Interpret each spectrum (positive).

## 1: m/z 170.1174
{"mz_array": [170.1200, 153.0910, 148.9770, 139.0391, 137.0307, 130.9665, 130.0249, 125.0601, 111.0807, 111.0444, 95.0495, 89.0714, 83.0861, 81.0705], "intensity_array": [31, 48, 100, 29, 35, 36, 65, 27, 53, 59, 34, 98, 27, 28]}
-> Ion formula C9H16NO2+; adduct and structure open. Possibly formed in the source. Some main peaks are unassigned, so the spectrum may be mixed. Retention time: 44 s.

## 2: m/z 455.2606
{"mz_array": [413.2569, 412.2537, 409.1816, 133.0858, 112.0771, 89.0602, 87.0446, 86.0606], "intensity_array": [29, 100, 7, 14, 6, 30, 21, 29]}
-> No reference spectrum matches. Formula candidates: C19H39N2O10+ (56% of fragment height). Low-mass fragments fit 89.0602 C4H9O2+, 87.0446 C4H7O2+, 86.0606 C4H8NO+. Possible markers: 89.0602 (polyethylene glycol unit). Retention time: 122 s.

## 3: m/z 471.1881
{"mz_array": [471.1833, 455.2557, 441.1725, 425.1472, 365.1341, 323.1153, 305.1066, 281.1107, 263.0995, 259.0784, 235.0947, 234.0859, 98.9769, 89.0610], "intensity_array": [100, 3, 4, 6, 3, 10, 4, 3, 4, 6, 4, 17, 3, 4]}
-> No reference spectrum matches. Formula: undetermined. Losses from the precursor: C2H6O to 425.1472. Retention time: 122 s.

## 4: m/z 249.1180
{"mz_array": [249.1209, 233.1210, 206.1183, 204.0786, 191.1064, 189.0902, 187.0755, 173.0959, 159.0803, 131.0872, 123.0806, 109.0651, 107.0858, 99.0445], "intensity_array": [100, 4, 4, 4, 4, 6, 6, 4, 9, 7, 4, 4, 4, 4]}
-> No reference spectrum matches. Formula: undetermined. Retention time: 124 s.

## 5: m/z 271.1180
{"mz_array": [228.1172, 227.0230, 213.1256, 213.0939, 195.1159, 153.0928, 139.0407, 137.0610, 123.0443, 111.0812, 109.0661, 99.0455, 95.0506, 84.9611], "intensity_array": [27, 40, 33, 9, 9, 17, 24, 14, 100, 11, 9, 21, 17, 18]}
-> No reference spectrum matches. Formula: undetermined. Low-mass fragments fit 123.0443 C7H7O2+, 111.0812 C7H11O+. Retention time: 90 s.

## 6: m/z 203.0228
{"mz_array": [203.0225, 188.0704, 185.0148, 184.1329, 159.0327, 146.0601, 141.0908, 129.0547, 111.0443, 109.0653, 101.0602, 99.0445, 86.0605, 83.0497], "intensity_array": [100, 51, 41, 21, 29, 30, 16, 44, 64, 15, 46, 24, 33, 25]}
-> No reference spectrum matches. Formula: undetermined. Losses from the precursor: CO2 to 159.0327. Low-mass fragments fit 129.0547 C6H9O3+, 111.0443 C6H7O2+, 99.0445 C5H7O2+, 86.0605 C4H8NO+, 83.0497 C5H7O+. Retention time: 48 s.

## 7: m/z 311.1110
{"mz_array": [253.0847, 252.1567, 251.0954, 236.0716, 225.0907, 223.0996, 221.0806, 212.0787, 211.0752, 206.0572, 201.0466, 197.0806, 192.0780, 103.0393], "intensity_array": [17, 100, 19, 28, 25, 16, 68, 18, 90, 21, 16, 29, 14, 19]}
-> Ion formula probably C15H19O7+. A better scan would help confirm this. Retention time: 113 s.
Peak formulas, by exact mass: 103.0393: C4H7O3+; 192.0780: C11H12O3+•; 197.0806: C10H13O4+ (loss of C5H6O3); 206.0572: C11H10O4+•; 211.0752: C14H11O2+ (loss of CH8O5); 221.0806: C12H13O4+ (loss of C3H6O3)

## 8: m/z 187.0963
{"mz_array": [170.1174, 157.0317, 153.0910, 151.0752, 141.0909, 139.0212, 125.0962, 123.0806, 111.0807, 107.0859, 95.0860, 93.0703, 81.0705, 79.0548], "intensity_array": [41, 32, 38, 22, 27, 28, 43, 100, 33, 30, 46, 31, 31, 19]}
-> Likely formula C9H14O4 ([M+H]+, ion C9H15O4+). Retention time: 129 s.
Peak formulas, by exact mass: 79.0548: C6H7+ (loss of C3H8O4); 81.0705: C6H9+ (loss of C3H6O4); 93.0703: C7H9+ (loss of C2H6O4); 95.0860: C7H11+ (loss of C2H4O4); 107.0859: C8H11+ (loss of CH4O4); 111.0807: C7H11O+ (loss of C2H4O3); 123.0806: C8H11O+ (loss of CH2O2 + H2O); 125.0962: C8H13O+ (loss of CH2O3); 141.0909: C8H13O2+ (loss of CH2O2); 151.0752: C9H11O2+ (loss of 2 H2O)

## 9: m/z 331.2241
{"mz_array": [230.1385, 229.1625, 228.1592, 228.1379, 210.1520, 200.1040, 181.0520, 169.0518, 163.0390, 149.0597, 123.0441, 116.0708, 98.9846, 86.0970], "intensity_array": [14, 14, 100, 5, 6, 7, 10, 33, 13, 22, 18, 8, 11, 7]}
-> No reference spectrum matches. Formula: undetermined. Low-mass fragments fit 116.0708 C5H10NO2+, 86.0970 C5H12N+. Retention time: 122 s.

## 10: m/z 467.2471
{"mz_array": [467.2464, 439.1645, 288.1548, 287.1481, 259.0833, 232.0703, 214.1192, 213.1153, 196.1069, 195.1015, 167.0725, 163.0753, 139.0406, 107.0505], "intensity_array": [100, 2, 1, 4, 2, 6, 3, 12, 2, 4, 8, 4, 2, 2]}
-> Ion formula probably C19H40NaO11+. This ion alone may not settle the call. Retention time: 124 s.

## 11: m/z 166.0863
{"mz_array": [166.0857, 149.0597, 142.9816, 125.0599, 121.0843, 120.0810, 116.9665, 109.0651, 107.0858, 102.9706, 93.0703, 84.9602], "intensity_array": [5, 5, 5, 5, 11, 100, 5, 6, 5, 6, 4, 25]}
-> [M+H]+ of C9H11NO2, probably Phenylalanine, NC(Cc1ccccc1)C(=O)O. Retention time: 49 s.
Peak formulas, by exact mass: 93.0703: C7H9+ (piece *Cc1ccccc1); 107.0858: C8H11+ (loss of CHNO2); 109.0651: C7H9O+ (loss of C2H3NO); 120.0810: C8H10N+ phenylalanine immonium; 125.0599: C7H9O2+ (loss of C2H3N); 149.0597: C9H9O2+ (loss of NH3); 166.0857: C9H12NO2+ (precursor)
Structure candidates for C9H11NO2 [M+H]+, most likely first: Phenylalanine, NC(Cc1ccccc1)C(=O)O 80%; something else 20%

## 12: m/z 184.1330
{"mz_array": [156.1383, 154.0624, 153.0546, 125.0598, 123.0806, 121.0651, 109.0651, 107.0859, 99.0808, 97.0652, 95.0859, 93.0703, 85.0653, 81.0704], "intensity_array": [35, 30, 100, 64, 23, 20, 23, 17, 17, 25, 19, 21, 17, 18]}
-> Ion formula C10H18NO2+; adduct and structure open. Retention time: 118 s.
Peak formulas, by exact mass: 81.0704: C6H9+ (loss of C4H9NO2); 85.0653: C5H9O+ (loss of C5H9NO); 93.0703: C7H9+ (loss of C3H9NO2); 95.0859: C7H11+ (loss of C3H7NO2); 97.0652: C6H9O+ (loss of C4H9NO); 99.0808: C6H11O+ (loss of C4H7NO); 107.0859: C8H11+ (loss of C2H7NO2); 109.0651: C7H9O+ (loss of C3H9NO); 121.0651: C8H9O+ (loss of C2H9NO); 123.0806: C8H11O+ (loss of C2H7NO); 125.0598: C7H9O2+ (loss of C3H9N); 156.1383: C9H18NO+ (loss of CO)

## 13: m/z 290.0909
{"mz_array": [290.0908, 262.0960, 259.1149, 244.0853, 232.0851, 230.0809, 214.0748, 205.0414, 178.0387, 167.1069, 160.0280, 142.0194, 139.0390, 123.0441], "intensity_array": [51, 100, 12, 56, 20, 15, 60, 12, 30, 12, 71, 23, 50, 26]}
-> Reads as metal adduct ion. Retention time: 40 s.

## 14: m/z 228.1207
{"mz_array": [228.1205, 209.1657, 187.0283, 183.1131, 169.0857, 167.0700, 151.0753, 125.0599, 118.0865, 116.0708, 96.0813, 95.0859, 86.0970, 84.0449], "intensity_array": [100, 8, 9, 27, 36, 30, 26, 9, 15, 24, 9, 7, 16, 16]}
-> Likely Dexpanthenol, CC(C)(CO)C(O)C(=O)NCCCO or a close isomer (C9H19NO4, [M+Na]+). This ion alone may not settle the call. Retention time: 51 s.
Peak formulas, by exact mass: 84.0449: C4H6NO+ (loss of C5H13NaO3); 86.0970: C5H12N+ (loss of C4H7NaO4); 95.0859: C7H11+ (loss of C2H8NNaO4); 96.0813: C6H10N+ (loss of C3H9NaO4); 116.0708: C5H10NO2+ (loss of C4H9NaO2); 118.0865: C5H12NO2+ (loss of C4H7NaO2); 125.0599: C7H9O2+ (loss of C2H10NNaO2); 151.0753: C9H11O2+ (loss of H8NNaO2); 169.0857: C9H13O3+ (loss of H6NNaO); 228.1205: C9H19NNaO4+ (precursor)

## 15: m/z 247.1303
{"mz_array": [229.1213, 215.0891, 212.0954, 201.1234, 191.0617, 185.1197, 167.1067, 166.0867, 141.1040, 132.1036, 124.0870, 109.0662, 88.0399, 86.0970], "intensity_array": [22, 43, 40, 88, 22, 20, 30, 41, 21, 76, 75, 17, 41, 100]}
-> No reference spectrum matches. Formula: undetermined. Losses from the precursor: H2O to 229.1213. Low-mass fragments fit 124.0870 C6H10N3+, 88.0399 C3H6NO2+, 86.0970 C5H12N+. Possible markers: 86.0970 (leucine or isoleucine immonium). Retention time: 41 s.

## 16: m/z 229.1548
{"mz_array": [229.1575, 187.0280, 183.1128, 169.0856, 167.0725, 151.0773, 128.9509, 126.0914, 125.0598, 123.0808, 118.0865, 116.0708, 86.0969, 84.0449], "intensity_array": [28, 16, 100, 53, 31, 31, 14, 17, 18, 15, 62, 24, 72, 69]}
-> Likely formula C11H20N2O3 ([M+H]+, ion C11H21N2O3+). Class: Carboxylic acids and derivatives. Retention time: 42 s.
Peak formulas, by exact mass: 84.0449: C4H6NO+ (loss of C7H15NO2); 86.0969: C5H12N+ (loss of C6H9NO3); 116.0708: C5H10NO2+ (loss of C6H11NO); 118.0865: C5H12NO2+ (loss of C6H9NO); 123.0808: C8H11O+ (loss of C3H10N2O2); 125.0598: C7H9O2+ (loss of C4H12N2O); 126.0914: C7H12NO+ (loss of C4H9NO2); 169.0856: C9H13O3+ (loss of C2H8N2); 183.1128: C9H15N2O2+ (loss of C2H6O); 229.1575: C11H21N2O3+ (precursor)

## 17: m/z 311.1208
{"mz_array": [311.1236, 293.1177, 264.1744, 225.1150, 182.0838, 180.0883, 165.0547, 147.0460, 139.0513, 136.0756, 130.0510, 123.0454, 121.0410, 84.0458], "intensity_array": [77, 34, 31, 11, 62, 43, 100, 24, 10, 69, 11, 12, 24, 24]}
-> Ion formula probably C12H20N2NaO6+. This ion alone may not settle the call. Retention time: 38 s.

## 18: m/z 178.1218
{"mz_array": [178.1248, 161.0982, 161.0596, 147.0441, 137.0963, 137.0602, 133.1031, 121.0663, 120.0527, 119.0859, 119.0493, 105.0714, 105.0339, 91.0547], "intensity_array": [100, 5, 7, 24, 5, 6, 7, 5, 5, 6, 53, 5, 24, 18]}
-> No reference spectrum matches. Formula: undetermined. Losses from the precursor: C3H9N to 119.0493. Low-mass fragments fit 137.0963 C9H13O+, 119.0859 C9H11+, 91.0547 C7H7+. Possible markers: 91.0547 (benzyl or tropylium). Retention time: 92 s.

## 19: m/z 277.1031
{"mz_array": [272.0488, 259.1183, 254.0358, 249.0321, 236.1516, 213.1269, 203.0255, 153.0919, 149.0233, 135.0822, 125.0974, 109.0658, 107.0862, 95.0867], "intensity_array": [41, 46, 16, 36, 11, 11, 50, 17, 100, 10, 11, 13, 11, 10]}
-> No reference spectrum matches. Formula: undetermined. Low-mass fragments fit 109.0658 C7H9O+, 107.0862 C8H11+. Retention time: 56 s.

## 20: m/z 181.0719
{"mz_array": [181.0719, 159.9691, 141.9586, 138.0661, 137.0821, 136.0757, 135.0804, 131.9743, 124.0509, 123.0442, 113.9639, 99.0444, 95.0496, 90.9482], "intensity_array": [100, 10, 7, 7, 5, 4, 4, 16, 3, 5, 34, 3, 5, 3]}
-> Ion formula probably C7H9N4O2+. Retention time: 40 s.

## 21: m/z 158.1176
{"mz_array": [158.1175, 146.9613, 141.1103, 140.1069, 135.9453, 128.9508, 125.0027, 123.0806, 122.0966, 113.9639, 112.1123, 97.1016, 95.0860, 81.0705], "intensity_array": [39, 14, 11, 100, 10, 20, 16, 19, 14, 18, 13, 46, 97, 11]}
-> Likely formula C8H15NO2 ([M+H]+, ion C8H16NO2+). Retention time: 105 s.
Peak formulas, by exact mass: 81.0705: C6H9+ (loss of C2H7NO2); 95.0860: C7H11+ (loss of CH5NO2); 97.1016: C7H13+ (loss of CH3NO2); 112.1123: C7H14N+ (loss of CH2O2); 122.0966: C8H12N+ (loss of 2 H2O); 123.0806: C8H11O+ (loss of H2O + NH3); 140.1069: C8H14NO+ (loss of H2O); 158.1175: C8H16NO2+ (precursor)

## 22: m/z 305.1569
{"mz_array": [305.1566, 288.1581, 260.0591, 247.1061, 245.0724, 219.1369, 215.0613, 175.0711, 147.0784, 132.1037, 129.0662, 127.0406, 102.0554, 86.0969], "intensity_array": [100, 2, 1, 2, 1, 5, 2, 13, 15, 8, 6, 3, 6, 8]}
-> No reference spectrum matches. Formula: undetermined. Low-mass fragments fit 129.0662 C5H9N2O2+, 102.0554 C4H8NO2+, 86.0969 C5H12N+. Possible markers: 86.0969 (leucine or isoleucine immonium). Retention time: 47 s.

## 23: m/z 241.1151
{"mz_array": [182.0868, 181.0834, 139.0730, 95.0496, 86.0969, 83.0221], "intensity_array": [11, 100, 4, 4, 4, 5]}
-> Ion formula probably C9H18N2NaO4+. Retention time: 107 s.
Peak formulas, by exact mass: 86.0969: C5H12N+ (loss of C4H6NNaO4); 95.0496: C6H7O+ (loss of C3H11N2NaO3); 139.0730: C6H12NaO2+ (loss of C3H6N2O2); 181.0834: C8H14NaO3+ (loss of CH4N2O)

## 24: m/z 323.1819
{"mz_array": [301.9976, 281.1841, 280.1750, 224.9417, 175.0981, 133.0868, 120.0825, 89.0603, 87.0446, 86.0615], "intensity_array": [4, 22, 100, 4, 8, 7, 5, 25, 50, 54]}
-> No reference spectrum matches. Formula: undetermined. Low-mass fragments fit 133.0868 C6H13O3+, 89.0603 C4H9O2+, 87.0446 C4H7O2+. Possible markers: 89.0603 (polyethylene glycol unit). Retention time: 78 s.

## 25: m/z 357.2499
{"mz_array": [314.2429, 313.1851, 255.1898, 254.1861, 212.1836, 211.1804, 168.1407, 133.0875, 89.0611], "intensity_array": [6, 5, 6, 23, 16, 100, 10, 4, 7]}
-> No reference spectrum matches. Formula candidates: C17H33N4O4+ (39% of fragment height). Retention time: 82 s.

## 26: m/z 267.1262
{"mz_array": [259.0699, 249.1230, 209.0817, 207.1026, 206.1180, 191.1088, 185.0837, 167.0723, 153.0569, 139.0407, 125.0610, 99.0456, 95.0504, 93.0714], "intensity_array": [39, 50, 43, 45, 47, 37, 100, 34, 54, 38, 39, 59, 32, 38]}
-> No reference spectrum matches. Formula: undetermined. Retention time: 90 s.

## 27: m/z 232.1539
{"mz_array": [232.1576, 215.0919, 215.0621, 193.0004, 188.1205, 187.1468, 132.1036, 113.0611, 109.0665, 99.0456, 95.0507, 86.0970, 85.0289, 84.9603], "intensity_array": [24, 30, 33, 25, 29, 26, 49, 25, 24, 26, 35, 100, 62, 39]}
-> Ion formula C11H22NO4+; adduct and structure open. A better scan would help confirm this. Some main peaks are unassigned, so the spectrum may be mixed. Retention time: 41 s.

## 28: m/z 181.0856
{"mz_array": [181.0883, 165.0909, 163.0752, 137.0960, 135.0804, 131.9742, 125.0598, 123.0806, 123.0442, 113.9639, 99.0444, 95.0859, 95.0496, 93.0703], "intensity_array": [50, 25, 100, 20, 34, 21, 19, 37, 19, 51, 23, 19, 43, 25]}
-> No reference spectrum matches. Formula: undetermined. Losses from the precursor: H2O to 163.0752, CO2 to 137.0960, CH2O2 to 135.0804, C3H2O3 to 95.0859. Low-mass fragments fit 123.0806 C8H11O+, 123.0442 C7H7O2+, 99.0444 C5H7O2+, 95.0859 C7H11+, 95.0496 C6H7O+, 93.0703 C7H9+. Retention time: 123 s.

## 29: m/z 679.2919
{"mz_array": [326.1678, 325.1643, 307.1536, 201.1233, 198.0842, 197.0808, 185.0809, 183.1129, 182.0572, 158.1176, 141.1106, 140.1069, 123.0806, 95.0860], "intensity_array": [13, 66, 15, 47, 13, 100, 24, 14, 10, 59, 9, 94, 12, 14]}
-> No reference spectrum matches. Formula candidates: C29H47N2O16+ (89% of fragment height). If C29H47N2O16+: fragments: 325.1643 C17H25O6+, 307.1536 C17H23O5+, 201.1233 C9H17N2O3+, 197.0808 C10H13O4+, 185.0809 C9H13O4+, 183.1129 C9H15N2O2+, 158.1176 C8H16NO2+, 140.1069 C8H14NO+, 123.0806 C8H11O+, 95.0860 C7H11+. Retention time: 105 s.

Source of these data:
Source given for the study: Bike
Mass spectrometer: Q Exactive
Preparation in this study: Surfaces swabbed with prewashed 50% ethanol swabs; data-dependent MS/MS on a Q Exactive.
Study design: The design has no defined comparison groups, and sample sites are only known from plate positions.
Setting: bike and helmet surfaces
Material: swab of bike, helmet or lock surface
Extract: 50% ethanol swab
Study: Wide MS Course Human Habitat Group 1
Repository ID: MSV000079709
